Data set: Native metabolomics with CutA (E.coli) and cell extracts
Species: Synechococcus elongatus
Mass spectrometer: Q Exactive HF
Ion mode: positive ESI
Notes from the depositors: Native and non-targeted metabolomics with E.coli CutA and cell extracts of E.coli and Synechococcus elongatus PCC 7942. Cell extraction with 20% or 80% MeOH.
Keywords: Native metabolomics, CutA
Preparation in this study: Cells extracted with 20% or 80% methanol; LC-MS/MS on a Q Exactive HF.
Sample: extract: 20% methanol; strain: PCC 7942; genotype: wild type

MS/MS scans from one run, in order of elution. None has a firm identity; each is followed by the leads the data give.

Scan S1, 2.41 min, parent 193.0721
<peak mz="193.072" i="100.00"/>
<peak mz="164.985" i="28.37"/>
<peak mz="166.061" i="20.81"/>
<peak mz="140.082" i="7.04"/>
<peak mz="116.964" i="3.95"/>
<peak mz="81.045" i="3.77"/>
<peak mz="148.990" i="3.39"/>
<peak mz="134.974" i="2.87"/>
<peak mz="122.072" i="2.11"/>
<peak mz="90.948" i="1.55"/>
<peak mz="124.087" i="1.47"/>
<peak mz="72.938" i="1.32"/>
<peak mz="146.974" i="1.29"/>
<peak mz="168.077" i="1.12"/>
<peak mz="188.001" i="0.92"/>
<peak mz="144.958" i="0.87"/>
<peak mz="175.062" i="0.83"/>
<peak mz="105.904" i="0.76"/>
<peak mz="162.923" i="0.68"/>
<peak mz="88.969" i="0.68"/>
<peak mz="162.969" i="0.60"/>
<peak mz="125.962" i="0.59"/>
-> Best ion formula, uncertain: C8H9N4O2+. The call may need more than this one scan.

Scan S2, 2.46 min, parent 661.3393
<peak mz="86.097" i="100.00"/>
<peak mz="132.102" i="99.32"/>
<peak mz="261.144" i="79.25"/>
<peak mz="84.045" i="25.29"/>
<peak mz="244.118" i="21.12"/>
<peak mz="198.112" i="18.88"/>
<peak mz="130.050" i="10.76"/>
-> Low-mass fragments fit 132.102 C6H14NO2+, 130.050 C5H8NO3+, 86.097 C5H12N+, 84.045 C4H6NO+. No confident formula. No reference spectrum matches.

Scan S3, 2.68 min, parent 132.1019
<peak mz="86.097" i="100.00"/> C5H12N+ loss of CH2O2
<peak mz="57.034" i="13.99"/> C3H5O+ loss of C3H9NO
<peak mz="122.020" i="3.50"/>
<peak mz="56.050" i="2.87"/>
<peak mz="84.045" i="2.80"/>
<peak mz="114.055" i="2.51"/>
<peak mz="58.029" i="2.30"/>
<peak mz="104.050" i="2.28"/>
<peak mz="69.071" i="2.27"/>
-> [M+H]+ of C6H13NO2; probably Leucine, CC(C)CC(N)C(=O)O or a near isomer. Estimated probability 0.77.
Possible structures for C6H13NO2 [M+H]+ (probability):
- Leucine, CC(C)CC(N)C(=O)O: 0.41
- something else: 0.59

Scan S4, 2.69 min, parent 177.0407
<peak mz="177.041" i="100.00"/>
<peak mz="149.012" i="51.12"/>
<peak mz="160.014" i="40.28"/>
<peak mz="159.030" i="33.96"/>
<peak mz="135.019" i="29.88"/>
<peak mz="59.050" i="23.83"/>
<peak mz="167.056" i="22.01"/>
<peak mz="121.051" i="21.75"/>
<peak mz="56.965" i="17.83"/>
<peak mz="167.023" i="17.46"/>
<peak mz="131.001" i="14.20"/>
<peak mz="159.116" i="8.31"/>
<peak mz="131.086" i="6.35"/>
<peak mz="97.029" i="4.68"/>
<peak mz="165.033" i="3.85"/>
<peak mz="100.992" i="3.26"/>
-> The ion is C7H5N4O2+. This ion alone may not settle the call.

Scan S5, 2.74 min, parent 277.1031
<peak mz="84.045" i="100.00"/> C4H6NO+ loss of C6H11NO6
<peak mz="130.050" i="41.26"/> C5H8NO3+ loss of C5H9NO4
<peak mz="148.061" i="22.42"/> C5H10NO4+ loss of C5H7NO3
<peak mz="241.082" i="19.53"/> C10H13N2O5+ loss of 2 H2O
<peak mz="102.055" i="18.70"/> C4H8NO2+ loss of C6H9NO5
<peak mz="148.096" i="10.17"/> C6H14NO3+ loss of C4H3NO4
<peak mz="259.091" i="7.89"/>
<peak mz="102.092" i="6.00"/> C5H12NO+ loss of C5H5NO6
<peak mz="195.077" i="5.14"/> C9H11N2O3+ loss of CH6O4
<peak mz="58.066" i="4.71"/> C3H8N+
<peak mz="167.081" i="4.54"/> C8H11N2O2+ loss of C2H6O5
<peak mz="213.086" i="3.71"/>
<peak mz="92.002" i="3.13"/>
<peak mz="197.887" i="3.12"/>
<peak mz="59.038" i="2.90"/>
-> [M+H]+ of C10H16N2O7; a weak lead is Glu-glu, NC(CCC(=O)O)C(=O)NC(CCC(=O)O)C(=O)O or something close to it. Estimated probability 0.51.
Possible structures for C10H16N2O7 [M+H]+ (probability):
- Glu-glu, NC(CCC(=O)O)C(=O)NC(CCC(=O)O)C(=O)O: 0.40
- .gamma.-Glutamyl-L-glutamic Acid, NC(CCC(=O)NC(CCC(=O)O)C(=O)O)C(=O)O: 0.07
- something else: 0.53

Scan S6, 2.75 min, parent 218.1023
<peak mz="72.081" i="100.00"/> C4H10N+ loss of C5H6O5
<peak mz="154.086" i="38.60"/> C8H12NO2+ loss of CH2O2 + H2O
<peak mz="101.024" i="35.89"/> C4H5O3+ loss of C5H11NO2
<peak mz="172.097" i="17.68"/> C8H14NO3+ loss of CH2O2
<peak mz="100.040" i="17.36"/> C4H6NO2+ loss of C5H10O3
<peak mz="118.086" i="14.43"/> C5H12NO2+ loss of C4H4O3
<peak mz="200.092" i="9.48"/> C9H14NO4+ loss of H2O
<peak mz="73.029" i="6.35"/> C3H5O2+ loss of C6H11NO3
<peak mz="55.055" i="4.65"/> C4H7+ loss of C5H9NO5
<peak mz="55.019" i="3.90"/>
-> [M+H]+ of C9H15NO5; a weak lead is 2-(3-carboxypropanoylamino)-3-methylbutanoic acid, CC(C)C(NC(=O)CCC(=O)O)C(=O)O or something close to it. Estimated probability 0.53.
Possible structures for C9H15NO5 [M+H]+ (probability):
- 2-(3-carboxypropanoylamino)-3-methylbutanoic acid, CC(C)C(NC(=O)CCC(=O)O)C(=O)O: 0.47
- something else: 0.53

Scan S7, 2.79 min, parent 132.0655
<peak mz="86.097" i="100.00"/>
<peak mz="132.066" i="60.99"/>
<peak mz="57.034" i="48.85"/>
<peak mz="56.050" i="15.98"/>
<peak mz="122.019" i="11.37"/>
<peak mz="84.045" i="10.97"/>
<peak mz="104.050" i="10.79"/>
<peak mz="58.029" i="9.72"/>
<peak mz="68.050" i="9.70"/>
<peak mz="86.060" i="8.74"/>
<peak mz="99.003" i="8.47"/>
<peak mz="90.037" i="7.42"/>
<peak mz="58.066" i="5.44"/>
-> The ion is C5H10NO3+.

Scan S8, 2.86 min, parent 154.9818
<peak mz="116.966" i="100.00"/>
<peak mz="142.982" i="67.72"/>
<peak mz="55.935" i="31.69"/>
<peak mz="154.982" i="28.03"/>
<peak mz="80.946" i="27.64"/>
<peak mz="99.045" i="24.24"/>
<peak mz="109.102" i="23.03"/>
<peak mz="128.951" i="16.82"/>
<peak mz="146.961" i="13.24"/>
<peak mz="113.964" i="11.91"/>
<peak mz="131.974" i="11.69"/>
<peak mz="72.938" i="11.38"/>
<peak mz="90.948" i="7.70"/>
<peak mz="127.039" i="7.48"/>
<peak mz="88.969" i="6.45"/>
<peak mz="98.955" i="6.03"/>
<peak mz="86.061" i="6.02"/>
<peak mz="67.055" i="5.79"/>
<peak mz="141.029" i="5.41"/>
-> Reads as inorganic or metal-containing ion. Estimated probability 0.80.
